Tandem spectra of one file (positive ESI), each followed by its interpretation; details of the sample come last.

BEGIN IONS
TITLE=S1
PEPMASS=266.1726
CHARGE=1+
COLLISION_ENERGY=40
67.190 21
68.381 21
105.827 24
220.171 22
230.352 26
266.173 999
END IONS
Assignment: Ion formula C13H25NNaO3+; adduct and structure open. Another ion of the same compound would help confirm this. Eluted at 3.1 min.

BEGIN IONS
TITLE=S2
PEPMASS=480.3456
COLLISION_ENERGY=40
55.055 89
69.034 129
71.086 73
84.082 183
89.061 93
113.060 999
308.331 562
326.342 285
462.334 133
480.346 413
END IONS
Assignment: Tentatively the lipid LPE O-19:1 (C24H50NO6P, [M+H]+). (p = 0.54). Eluted at 3.1 min.

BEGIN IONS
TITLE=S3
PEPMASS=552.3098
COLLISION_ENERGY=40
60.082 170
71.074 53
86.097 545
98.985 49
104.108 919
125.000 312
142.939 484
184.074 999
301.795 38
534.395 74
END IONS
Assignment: Low-mass fragments fit 104.108 C5H14NO+, 86.097 C5H12N+, 60.082 C3H10N+. Ranked ion formulas (unconfirmed): C29H47NO7P+ (score 0.24, explains 63%). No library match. The spectrum may be mixed. Eluted at 3.1 min.

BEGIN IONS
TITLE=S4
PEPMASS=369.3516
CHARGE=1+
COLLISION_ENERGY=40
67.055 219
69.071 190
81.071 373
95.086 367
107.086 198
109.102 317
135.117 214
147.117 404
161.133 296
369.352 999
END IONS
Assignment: Low-mass fragments fit 135.117 C10H15+, 109.102 C8H13+, 95.086 C7H11+, 81.071 C6H9+, 67.055 C5H7+. No confident formula. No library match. Eluted at 3.2 min.

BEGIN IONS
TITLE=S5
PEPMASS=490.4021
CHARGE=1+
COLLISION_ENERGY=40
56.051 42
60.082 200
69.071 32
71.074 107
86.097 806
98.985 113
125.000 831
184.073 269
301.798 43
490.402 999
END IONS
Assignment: Low-mass fragments fit 86.097 C5H12N+, 60.082 C3H10N+. No confident formula. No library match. Eluted at 3.2 min.

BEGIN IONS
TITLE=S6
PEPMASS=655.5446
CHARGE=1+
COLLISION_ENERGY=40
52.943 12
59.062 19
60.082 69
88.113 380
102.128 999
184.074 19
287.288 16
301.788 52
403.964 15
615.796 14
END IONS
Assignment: Low-mass fragments fit 102.128 C6H16N+, 88.113 C5H14N+, 60.082 C3H10N+. Ranked ion formulas (unconfirmed): C38H75N2O4S+ (score 0.12, explains 68%). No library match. Eluted at 3.2 min.

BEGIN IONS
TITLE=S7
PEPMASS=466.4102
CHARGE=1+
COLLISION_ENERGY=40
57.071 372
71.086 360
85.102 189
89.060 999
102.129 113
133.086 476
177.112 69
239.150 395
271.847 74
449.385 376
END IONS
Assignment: [M+NH4]+ of C25H52O6; a weak lead is CCCCCCCCCCCCCCCOCCOCCOCCOCCOCCO or something close to it. (p = 0.57). Eluted at 3.2 min.
Chance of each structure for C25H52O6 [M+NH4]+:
CCCCCCCCCCCCCCCOCCOCCOCCOCCOCCO (57%)
none of these (43%)

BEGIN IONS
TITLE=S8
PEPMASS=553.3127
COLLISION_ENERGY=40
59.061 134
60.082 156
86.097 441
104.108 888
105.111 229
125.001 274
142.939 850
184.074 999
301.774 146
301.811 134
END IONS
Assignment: Low-mass fragments fit 104.108 C5H14NO+, 86.097 C5H12N+, 60.082 C3H10N+, 59.061 C2H7N2+. No confident formula. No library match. The spectrum may be mixed. Eluted at 3.2 min.

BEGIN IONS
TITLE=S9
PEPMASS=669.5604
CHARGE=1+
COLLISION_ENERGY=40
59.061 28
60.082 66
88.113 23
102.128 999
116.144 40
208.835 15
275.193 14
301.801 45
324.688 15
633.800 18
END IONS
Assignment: Low-mass fragments fit 102.128 C6H16N+, 60.082 C3H10N+. No confident formula. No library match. Eluted at 3.2 min.

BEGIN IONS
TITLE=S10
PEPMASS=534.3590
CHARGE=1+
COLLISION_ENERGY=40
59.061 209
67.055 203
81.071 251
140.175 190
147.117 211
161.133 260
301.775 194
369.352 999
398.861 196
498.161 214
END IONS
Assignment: Low-mass fragments fit 161.133 C12H17+, 81.071 C6H9+. No confident formula. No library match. Eluted at 3.2 min.

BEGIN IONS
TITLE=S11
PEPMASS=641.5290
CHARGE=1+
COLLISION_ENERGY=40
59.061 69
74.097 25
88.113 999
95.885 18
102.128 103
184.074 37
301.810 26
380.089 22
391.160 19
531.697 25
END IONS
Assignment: Low-mass fragments fit 102.128 C6H16N+, 88.113 C5H14N+. No confident formula. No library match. Eluted at 3.2 min.

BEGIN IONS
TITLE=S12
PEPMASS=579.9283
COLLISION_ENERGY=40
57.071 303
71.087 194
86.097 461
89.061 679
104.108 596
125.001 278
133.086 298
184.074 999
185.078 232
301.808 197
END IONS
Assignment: Low-mass fragments fit 133.086 C6H13O3+, 104.108 C5H14NO+, 89.061 C4H9O2+, 86.097 C5H12N+. No confident formula. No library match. Eluted at 3.2 min.

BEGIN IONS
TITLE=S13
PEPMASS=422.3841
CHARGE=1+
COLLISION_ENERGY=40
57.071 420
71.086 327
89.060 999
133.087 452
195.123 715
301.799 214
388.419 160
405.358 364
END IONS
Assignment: [M+NH4]+ of C23H48O5; a weak lead is 2-[2-[2-(2-pentadecoxyethoxy)ethoxy]ethoxy]ethanol, CCCCCCCCCCCCCCCOCCOCCOCCOCCO or something close to it. (p = 0.70). Eluted at 3.2 min.
Chance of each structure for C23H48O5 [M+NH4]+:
2-[2-[2-(2-pentadecoxyethoxy)ethoxy]ethoxy]ethanol, CCCCCCCCCCCCCCCOCCOCCOCCOCCO (70%)
none of these (30%)

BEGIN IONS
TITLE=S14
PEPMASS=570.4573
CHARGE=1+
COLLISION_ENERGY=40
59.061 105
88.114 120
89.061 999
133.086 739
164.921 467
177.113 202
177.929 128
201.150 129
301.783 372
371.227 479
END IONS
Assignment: Likely formula C29H60O9 ([M+NH4]+, ion C29H64NO9+). A better scan would help confirm this. (p = 0.80). Eluted at 3.2 min.
Chance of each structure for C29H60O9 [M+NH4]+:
CCCCCCCCCCCCCOCCOCCOCCOCCOCCOCCOCCOCCO (24%)
CCCCCCCCCCCC(C)OCCOCCOCCOCCOCCOCCOCCOCCO (7%)
CC(C)CCCCCCCCCCOCCOCCOCCOCCOCCOCCOCCOCCO (5%)
none of these (64%)

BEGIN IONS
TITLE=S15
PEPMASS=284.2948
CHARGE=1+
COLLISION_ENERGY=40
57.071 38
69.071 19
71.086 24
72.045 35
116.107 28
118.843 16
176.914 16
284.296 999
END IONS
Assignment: [M+H]+ of C18H37NO; a weak lead is N,N-dimethylhexadecanamide, CCCCCCCCCCCCCCCC(=O)N(C)C or something close to it. (p = 0.58). Eluted at 3.2 min.
Chance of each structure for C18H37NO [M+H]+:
N,N-dimethylhexadecanamide, CCCCCCCCCCCCCCCC(=O)N(C)C (58%)
none of these (42%)

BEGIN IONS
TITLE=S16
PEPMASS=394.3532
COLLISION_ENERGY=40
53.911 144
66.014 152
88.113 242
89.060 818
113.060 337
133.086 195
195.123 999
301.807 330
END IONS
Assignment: Ion formula C21H48NO5+; adduct and structure open. A better scan would help confirm this. Eluted at 3.2 min.

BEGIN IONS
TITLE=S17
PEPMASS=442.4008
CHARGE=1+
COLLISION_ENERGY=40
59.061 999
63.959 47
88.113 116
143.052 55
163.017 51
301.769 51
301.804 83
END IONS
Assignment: Ranked ion formulas (unconfirmed): C25H52N3O3+ (score 0.65, explains 53%). If right, neutral C25H51N3O3, [M+H]+. Assuming C25H52N3O3+: fragments: 88.113 C5H14N+, 59.061 C2H7N2+. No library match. Eluted at 3.2 min.

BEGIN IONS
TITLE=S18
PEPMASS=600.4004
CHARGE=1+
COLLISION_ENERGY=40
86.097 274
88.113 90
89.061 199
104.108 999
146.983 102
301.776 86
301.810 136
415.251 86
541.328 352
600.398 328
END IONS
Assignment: Likely formula C30H60NO7P ([M+Na]+, ion C30H60NNaO7P+). Likely class: Glycerophospholipids. (p = 0.94). Eluted at 3.2 min.

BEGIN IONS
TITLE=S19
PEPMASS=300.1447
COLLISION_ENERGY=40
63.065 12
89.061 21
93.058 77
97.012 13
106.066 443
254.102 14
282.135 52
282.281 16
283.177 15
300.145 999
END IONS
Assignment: Losses from the precursor: H2O to 282.135. Ranked ion formulas (unconfirmed): C14H22NO6+ (score 0.91, explains 59%). If right, neutral C14H21NO6, [M+H]+. Assuming C14H22NO6+: fragments: 282.135 C14H20NO5+, 106.066 C7H8N+, 89.061 C4H9O2+. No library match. Eluted at 3.3 min.

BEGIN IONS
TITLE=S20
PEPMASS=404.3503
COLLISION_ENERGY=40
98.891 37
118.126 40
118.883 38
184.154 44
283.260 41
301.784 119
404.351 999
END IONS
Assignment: Ion formula C24H47NNaO2+; adduct and structure open. Another ion of the same compound would help confirm this. Eluted at 3.3 min.

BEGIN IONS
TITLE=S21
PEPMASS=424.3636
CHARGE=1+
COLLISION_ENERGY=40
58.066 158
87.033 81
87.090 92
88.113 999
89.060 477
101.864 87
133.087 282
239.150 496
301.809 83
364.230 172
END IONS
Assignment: Tentative composition C22H50NO6+. Likely class: Organooxygen compounds. (p = 0.89). Eluted at 3.3 min.

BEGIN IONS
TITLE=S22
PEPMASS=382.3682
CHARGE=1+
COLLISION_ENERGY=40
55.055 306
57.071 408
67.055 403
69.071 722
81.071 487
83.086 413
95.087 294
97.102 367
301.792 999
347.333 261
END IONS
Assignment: Losses from the precursor: H2O + NH3 to 347.333. Fragment formulas: 83.086 C6H11+, 81.071 C6H9+, 69.071 C5H9+. Tentative composition C24H48NO2+. (p = 0.68). Eluted at 3.3 min.

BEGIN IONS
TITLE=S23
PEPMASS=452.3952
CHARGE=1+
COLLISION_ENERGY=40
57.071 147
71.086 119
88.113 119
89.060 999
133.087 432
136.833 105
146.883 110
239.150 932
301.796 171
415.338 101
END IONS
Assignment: Fragment formulas: 239.150 C10H23O6+, 71.086 C5H11+, 57.071 C4H9+. Likely CCCCCCCCCCCCCCOCCOCCOCCOCCOCCO or a close isomer (C24H50O6, [M+NH4]+). (p = 0.72). Eluted at 3.3 min.
Chance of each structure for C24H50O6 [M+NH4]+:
CCCCCCCCCCCCCCOCCOCCOCCOCCOCCO (72%)
none of these (28%)

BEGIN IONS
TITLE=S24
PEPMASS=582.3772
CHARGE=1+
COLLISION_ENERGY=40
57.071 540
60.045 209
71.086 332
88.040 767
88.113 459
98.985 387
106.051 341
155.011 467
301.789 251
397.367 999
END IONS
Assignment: Peaks explained: 155.011 C3H8O5P+, 88.113 C5H14N+, 88.040 C3H6NO2+, 57.071 C4H9+. Ion formula C28H57NO9P+; adduct and structure open. (p = 0.97). Eluted at 3.3 min.

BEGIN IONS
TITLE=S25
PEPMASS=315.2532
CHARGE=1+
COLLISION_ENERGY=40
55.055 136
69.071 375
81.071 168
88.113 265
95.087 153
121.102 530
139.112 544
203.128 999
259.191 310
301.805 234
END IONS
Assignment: Losses from the precursor: C4H8 to 259.191. Fragments: 259.191 C14H27O4+, 139.112 C9H15O+, 121.102 C9H13+, 69.071 C5H9+. Tentatively Dibutyl sebacate, CCCCOC(=O)CCCCCCCCC(=O)OCCCC (C18H34O4, [M+H]+). (p = 0.69). Eluted at 3.3 min.
Chance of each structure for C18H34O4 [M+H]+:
Dibutyl sebacate, CCCCOC(=O)CCCCCCCCC(=O)OCCCC (69%)
1-O-butyl 10-O-(2-methylpropyl) decanedioate, CCCCOC(=O)CCCCCCCCC(=O)OCC(C)C (4%)
none of these (27%)

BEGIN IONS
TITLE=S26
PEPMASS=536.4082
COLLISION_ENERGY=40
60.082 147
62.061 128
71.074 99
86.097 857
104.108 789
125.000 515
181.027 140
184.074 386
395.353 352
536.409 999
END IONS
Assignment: Likely formula C28H58NO6P ([M+H]+, ion C28H59NO6P+). (p = 0.88) The spectrum may be mixed. Eluted at 3.3 min.
Chance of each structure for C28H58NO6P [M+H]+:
CCCCCCCCCCCCCCCCCCOCC(CP(=O)([O-])OCC[N+](C)(C)C)OC(C)=O (6%)
CCCCCCCCCCCCC=CCCCCCOCC(COP(=O)([O-])OCC[N+](C)(C)C)OC (5%)
none of these (89%)

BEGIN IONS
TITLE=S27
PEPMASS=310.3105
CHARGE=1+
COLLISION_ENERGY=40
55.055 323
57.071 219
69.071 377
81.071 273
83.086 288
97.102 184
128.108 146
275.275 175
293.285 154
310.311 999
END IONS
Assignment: Losses from the precursor: NH3 to 293.285, H2O + NH3 to 275.275. Tentatively the lipid FA 20:1 amide (C20H39NO, [M+H]+). (p = 0.58). Eluted at 3.3 min.

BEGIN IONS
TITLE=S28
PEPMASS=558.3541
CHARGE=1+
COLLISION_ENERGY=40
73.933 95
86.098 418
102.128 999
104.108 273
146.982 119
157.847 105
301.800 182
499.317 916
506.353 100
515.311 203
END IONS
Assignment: Fragment formulas: 102.128 C6H16N+, 86.098 C5H12N+. Tentatively the lipid LPC 19:1 (C27H54NO7P, [M+Na]+). (p = 0.64) The spectrum may be mixed. Eluted at 3.3 min.

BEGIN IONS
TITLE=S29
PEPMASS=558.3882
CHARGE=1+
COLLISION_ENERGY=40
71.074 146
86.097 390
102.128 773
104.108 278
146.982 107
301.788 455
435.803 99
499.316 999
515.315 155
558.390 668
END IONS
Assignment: Losses from the precursor: C3H9N to 499.316. Ion formula C28H58NNaO6P+; adduct and structure open. Another ion of the same compound would help confirm this. (p = 0.98). Eluted at 3.3 min.

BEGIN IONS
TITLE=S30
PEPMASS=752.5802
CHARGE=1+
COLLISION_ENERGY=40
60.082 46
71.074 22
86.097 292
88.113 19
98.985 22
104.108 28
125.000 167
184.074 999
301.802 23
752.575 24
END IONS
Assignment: Ranked ion formulas (unconfirmed): C40H83NO9P+ (score 0.80, explains 78%). If right, neutral C40H82NO9P, [M+H]+. Assuming C40H83NO9P+: main product ions: 184.074 C5H15NO4P+, 125.000 C2H6O4P+, 86.097 C5H12N+, 60.082 C3H10N+. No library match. Eluted at 3.3 min.

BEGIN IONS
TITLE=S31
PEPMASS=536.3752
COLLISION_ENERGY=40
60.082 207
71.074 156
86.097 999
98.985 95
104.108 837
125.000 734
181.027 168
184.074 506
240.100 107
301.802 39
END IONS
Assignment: Low-mass fragments fit 104.108 C5H14NO+, 86.097 C5H12N+. No confident formula. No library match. The spectrum may be mixed. Eluted at 3.3 min.

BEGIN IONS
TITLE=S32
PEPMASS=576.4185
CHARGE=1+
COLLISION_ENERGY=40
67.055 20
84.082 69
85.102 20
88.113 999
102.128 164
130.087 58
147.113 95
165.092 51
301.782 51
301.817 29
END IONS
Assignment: Low-mass fragments fit 147.113 C6H15N2O2+, 130.087 C6H12NO2+, 102.128 C6H16N+, 88.113 C5H14N+, 84.082 C5H10N+. No confident formula. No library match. Eluted at 3.3 min.

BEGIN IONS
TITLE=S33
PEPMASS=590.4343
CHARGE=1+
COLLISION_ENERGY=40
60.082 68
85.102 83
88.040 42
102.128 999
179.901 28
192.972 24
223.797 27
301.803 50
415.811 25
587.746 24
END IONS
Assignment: Low-mass fragments fit 102.128 C6H16N+, 85.102 C6H13+. Ranked ion formulas (unconfirmed): C35H61NO4P+ (score 0.12, explains 51%). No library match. Eluted at 3.3 min.

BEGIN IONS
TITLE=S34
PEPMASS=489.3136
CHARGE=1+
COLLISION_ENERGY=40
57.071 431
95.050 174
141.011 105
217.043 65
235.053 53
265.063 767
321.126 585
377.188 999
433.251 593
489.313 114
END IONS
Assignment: Likely formula C29H45O4P ([M+H]+, ion C29H46O4P+). Eluted at 3.3 min.

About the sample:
Species: Homo sapiens; Rickettsia parkeri
Instrument: Thermo Q Exactive HF hybrid Orbitrap
Material: A549 cells
Strain: A549
Time: 4 days
Treatment: Rickettsia parkeri infection
Dataset: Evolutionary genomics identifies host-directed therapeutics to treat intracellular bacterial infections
